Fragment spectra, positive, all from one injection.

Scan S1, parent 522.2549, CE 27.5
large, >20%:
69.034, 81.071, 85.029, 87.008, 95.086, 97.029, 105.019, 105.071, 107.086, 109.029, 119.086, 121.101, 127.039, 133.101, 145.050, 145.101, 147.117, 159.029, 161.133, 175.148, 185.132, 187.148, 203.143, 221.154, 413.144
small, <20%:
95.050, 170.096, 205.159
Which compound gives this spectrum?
Ion formula probably C23H40NO12+. Confidence 0.80.
Annotated peaks: 69.034 = C4H5O+; 81.071 = C6H9+; 85.029 = C4H5O2+; 87.008 = C3H3O3+; 95.050 = C6H7O+; 95.086 = C7H11+; 97.029 = C5H5O2+; 105.019 = C3H5O4+; 105.071 = C8H9+; 107.086 = C8H11+; 109.029 = C6H5O2+; 119.086 = C9H11+; 121.101 = C9H13+; 127.039 = C6H7O3+; 133.101 = C10H13+; 145.050 = C6H9O4+; 145.101 = C11H13+; 147.117 = C11H15+; 159.029 = C6H7O5+; 161.133 = C12H17+; 170.096 = C12H12N+; 175.148 = C13H19+; 185.132 = C14H17+; 187.148 = C14H19+; 203.143 = C14H19O+; 205.159 = C14H21O+; 221.154 = C14H21O2+

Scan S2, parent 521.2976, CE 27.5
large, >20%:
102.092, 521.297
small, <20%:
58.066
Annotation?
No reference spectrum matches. Candidate ion formulas, none certain: C26H41N4O7+ (score 0.10, explains 68%). By mass alone: 102.092 C5H12NO+.

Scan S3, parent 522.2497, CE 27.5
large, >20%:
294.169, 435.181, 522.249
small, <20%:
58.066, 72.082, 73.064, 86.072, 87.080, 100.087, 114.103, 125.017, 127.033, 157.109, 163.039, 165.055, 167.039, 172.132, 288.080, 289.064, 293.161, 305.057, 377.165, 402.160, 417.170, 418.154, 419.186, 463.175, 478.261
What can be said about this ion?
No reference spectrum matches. No formula scored well. Neutral losses: CO2 to 478.261. By mass alone: 114.103 C5H12N3+, 100.087 C4H10N3+, 86.072 C3H8N3+.

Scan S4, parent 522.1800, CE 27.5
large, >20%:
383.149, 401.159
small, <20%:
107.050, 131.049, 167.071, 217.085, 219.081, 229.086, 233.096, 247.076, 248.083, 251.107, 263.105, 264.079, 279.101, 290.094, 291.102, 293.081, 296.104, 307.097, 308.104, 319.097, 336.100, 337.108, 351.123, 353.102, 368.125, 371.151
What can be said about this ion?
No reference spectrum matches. No formula scored well. By mass alone: 167.071 C9H11O3+, 107.050 C7H7O+.

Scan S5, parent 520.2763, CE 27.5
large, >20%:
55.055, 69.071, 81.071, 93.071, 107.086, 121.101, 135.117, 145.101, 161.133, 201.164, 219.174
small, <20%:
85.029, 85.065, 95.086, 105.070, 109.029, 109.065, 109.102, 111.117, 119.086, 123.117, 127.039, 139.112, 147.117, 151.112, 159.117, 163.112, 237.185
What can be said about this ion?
Likely formula C24H38O11 ([M+NH4]+, ion C24H42NO11+). Confidence 0.87.
Annotated peaks: 55.055 = C4H7+; 69.071 = C5H9+; 81.071 = C6H9+; 85.029 = C4H5O2+; 85.065 = C5H9O+; 93.071 = C7H9+; 95.086 = C7H11+; 105.070 = C8H9+; 107.086 = C8H11+; 109.029 = C6H5O2+; 109.065 = C7H9O+; 109.102 = C8H13+; 111.117 = C8H15+; 119.086 = C9H11+; 121.101 = C9H13+; 123.117 = C9H15+; 127.039 = C6H7O3+; 135.117 = C10H15+; 139.112 = C9H15O+; 145.101 = C11H13+; 147.117 = C11H15+; 151.112 = C10H15O+; 159.117 = C12H15+; 161.133 = C12H17+; 163.112 = C11H15O+; 201.164 = C15H21+; 219.174 = C15H23O+; 237.185 = C15H25O2+

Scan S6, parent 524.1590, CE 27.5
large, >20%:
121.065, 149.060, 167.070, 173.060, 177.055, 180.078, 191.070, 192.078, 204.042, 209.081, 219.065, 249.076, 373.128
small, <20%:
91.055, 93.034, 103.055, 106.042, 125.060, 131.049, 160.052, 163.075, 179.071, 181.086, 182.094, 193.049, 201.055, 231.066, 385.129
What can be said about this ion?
Ion formula probably C24H30NO10S+. Confidence 0.78.
Annotated peaks: 91.055 = C7H7+; 93.034 = C6H5O+; 103.055 = C8H7+; 106.042 = C7H6O+•; 121.065 = C8H9O+; 125.060 = C7H9O2+; 131.049 = C9H7O+; 149.060 = C9H9O2+; 160.052 = C10H8O2+•; 163.075 = C10H11O2+; 167.070 = C9H11O3+; 173.060 = C11H9O2+; 177.055 = C10H9O3+; 179.071 = C10H11O3+; 180.078 = C10H12O3+•; 181.086 = C10H13O3+; 182.094 = C10H14O3+•; 191.070 = C11H11O3+; 192.078 = C11H12O3+•; 193.049 = C10H9O4+; 201.055 = C12H9O3+; 204.042 = C11H8O4+•; 209.081 = C11H13O4+; 219.065 = C12H11O4+; 231.066 = C13H11O4+; 249.076 = C13H13O5+; 373.128 = C20H21O7+; 385.129 = C21H21O7+

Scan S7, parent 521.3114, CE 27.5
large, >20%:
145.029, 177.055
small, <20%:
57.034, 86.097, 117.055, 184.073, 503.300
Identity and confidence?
Ion formula probably C29H45O8+. Confidence 0.77.
Annotated peaks: 57.034 = C3H5O+; 117.055 = C5H9O3+; 145.029 = C9H5O2+; 177.055 = C10H9O3+; 184.073 = C9H12O4+•; 503.300 = C29H43O7+ loss of H2O

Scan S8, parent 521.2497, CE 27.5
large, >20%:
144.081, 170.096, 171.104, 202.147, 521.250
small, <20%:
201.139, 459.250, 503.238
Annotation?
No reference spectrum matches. Candidate ion formulas, none certain: C26H37N2O9+ (score 0.82, explains 97%). If right, neutral C26H36N2O9, [M+H]+. Assuming C26H37N2O9+: peaks explained: 503.238 C26H35N2O8+, 459.250 C25H35N2O6+, 201.139 C13H17N2+, 170.096 C12H12N+, 144.081 C10H10N+.

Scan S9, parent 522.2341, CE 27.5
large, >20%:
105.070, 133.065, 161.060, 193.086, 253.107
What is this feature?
Likely formula C26H32O10 ([M+NH4]+, ion C26H36NO10+). Confidence 0.80.
Annotated peaks: 105.070 = C8H9+; 133.065 = C9H9O+; 161.060 = C10H9O2+; 193.086 = C11H13O3+; 253.107 = C13H17O5+

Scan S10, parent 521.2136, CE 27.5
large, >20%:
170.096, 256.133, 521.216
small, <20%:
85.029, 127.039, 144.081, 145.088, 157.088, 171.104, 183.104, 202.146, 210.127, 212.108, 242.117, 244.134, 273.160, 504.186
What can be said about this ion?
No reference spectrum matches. Candidate ion formulas, none certain: C25H33N2O10+ (score 0.77, explains 92%). Assuming C25H33N2O10+: main product ions: 504.186 C25H30NO10+, 273.160 C16H21N2O2+, 256.133 C16H18NO2+, 244.134 C15H18NO2+, 242.117 C15H16NO2+, 212.108 C14H14NO+, 210.127 C15H16N+, 170.096 C12H12N+, 144.081 C10H10N+, 127.039 C6H7O3+, 85.029 C4H5O2+.

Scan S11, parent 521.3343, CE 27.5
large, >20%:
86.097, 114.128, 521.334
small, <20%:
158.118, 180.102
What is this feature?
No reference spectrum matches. No formula scored well. By mass alone: 158.118 C8H16NO2+, 114.128 C7H16N+, 86.097 C5H12N+. Possible markers: 86.097 (leucine or isoleucine immonium).

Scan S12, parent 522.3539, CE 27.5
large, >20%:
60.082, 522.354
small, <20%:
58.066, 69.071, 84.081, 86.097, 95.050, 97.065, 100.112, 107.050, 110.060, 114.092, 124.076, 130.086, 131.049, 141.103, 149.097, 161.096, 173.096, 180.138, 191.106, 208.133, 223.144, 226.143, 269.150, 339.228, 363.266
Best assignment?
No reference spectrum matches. No formula scored well. By mass alone: 149.097 C10H13O+, 141.103 C7H13N2O+, 130.086 C6H12NO2+, 124.076 C7H10NO+, 114.092 C6H12NO+, 110.060 C6H8NO+, 107.050 C7H7O+, 100.112 C6H14N+, 97.065 C6H9O+, 95.050 C6H7O+, 86.097 C5H12N+, 84.081 C5H10N+. Possible markers: 84.081 (lysine or pipecolate immonium).

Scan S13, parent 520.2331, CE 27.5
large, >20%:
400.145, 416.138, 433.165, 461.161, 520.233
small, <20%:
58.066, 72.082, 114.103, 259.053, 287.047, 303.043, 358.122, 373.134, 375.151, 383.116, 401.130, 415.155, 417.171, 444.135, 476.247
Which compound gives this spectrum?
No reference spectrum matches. No formula scored well. Neutral losses: C3H9N to 461.161. By mass alone: 114.103 C5H12N3+.

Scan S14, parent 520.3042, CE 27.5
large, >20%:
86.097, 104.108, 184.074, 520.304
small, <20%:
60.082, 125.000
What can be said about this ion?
Tentatively the lipid LPC 17:3;O (C25H46NO8P, [M+H]+). Confidence 0.65.
Annotated peaks: 60.082 = C3H10N+; 86.097 = C5H12N+; 104.108 = C5H14NO+; 125.000 = C2H6O4P+; 184.074 = C5H15NO4P+; 520.304 = precursor

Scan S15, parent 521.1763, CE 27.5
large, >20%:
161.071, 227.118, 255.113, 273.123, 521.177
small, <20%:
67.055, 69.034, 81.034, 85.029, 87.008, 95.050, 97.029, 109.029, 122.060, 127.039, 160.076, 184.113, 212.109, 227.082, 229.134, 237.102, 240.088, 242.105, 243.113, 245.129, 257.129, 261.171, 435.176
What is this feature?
Likely formula C24H28N2O11 ([M+H]+, ion C24H29N2O11+). Confidence 0.72.
Annotated peaks: 67.055 = C5H7+; 69.034 = C4H5O+; 81.034 = C5H5O+; 85.029 = C4H5O2+; 87.008 = C3H3O3+; 95.050 = C6H7O+; 97.029 = C5H5O2+; 109.029 = C6H5O2+; 122.060 = C7H8NO+; 127.039 = C6H7O3+; 160.076 = C10H10NO+; 161.071 = C9H9N2O+; 184.113 = C13H14N+; 227.082 = C13H11N2O2+; 227.118 = C14H15N2O+; 229.134 = C14H17N2O+; 237.102 = C15H13N2O+; 243.113 = C14H15N2O2+; 245.129 = C14H17N2O2+; 255.113 = C15H15N2O2+; 257.129 = C15H17N2O2+; 273.123 = C15H17N2O3+; 435.176 = C21H27N2O8+ loss of C3H2O3; 521.177 = precursor

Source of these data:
Source given for the study: Selaginella moellendorffii
MS platform: Q Exactive
Title: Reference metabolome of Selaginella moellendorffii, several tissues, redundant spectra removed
